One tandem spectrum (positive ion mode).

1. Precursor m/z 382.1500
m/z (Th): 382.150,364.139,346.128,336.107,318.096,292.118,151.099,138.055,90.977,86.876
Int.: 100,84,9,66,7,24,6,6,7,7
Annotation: C18H24NO8+; most likely C18H23NO8 as [M+H]+. No structure assigned. This scan alone may not settle the call. RT 95 s.
Assigned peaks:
  138.055 C7H8NO2+
  292.118 C15H18NO5+ (C3H6O3 lost)
  318.096 C16H16NO6+ (C2H8O2 lost)
  336.107 C16H18NO7+ (C2H6O lost)
  346.128 C18H20NO6+ (2 H2O lost)
  364.139 C18H22NO7+ (H2O lost)
  382.150 C18H24NO8+ (precursor)

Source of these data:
Acquired on: Q Exactive
Run type: standard
Material: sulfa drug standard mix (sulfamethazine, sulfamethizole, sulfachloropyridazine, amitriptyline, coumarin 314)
Project: ONR RatStudy
